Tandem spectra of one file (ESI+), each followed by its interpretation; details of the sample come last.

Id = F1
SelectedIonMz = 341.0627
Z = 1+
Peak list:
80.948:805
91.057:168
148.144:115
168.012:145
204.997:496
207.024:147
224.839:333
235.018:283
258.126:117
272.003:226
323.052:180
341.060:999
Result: Neutral losses: H2O to 323.052. Formula: undetermined. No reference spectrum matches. RT = 98 s

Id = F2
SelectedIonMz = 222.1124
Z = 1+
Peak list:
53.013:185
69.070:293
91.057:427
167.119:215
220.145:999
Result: Ion formula probably C12H16NO3+. Much of the strong signal is not assigned to this ion. RT = 120 s

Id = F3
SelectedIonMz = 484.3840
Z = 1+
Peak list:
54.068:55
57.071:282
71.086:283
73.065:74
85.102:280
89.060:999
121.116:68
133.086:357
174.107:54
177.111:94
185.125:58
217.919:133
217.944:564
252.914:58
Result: Tentatively CCCCCCCCCCOCCOCCOCCOCCOCCOCCOCCO or a related isomer (C24H50O8, [M+NH4]+). Class: Organooxygen compounds. Confidence 0.64. RT = 337 s.
Peaks: 57.071: C4H9+; 71.086: C5H11+; 73.065: C4H9O+; 85.102: C6H13+; 89.060: C4H9O2+; 133.086: C6H13O3+
Chance of each structure for C24H50O8 [M+NH4]+: 64% CCCCCCCCCCOCCOCCOCCOCCOCCOCCOCCO; 3% CC(C)CCCCCCCOCCOCCOCCOCCOCCOCCOCCO; 33% none of these

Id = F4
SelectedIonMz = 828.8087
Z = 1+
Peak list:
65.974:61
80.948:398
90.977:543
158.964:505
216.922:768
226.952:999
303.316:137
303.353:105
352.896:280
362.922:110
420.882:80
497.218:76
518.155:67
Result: Reads as salt cluster ion (C11H11O22ClNa13+). Confidence 0.81. RT = 391 s

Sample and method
Organism: Escherichia coli
Instrument: Q Exactive HF
Preparation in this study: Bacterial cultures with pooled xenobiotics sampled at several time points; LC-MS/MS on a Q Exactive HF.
Time: time point 5
Method: Q Exactive HF
Project: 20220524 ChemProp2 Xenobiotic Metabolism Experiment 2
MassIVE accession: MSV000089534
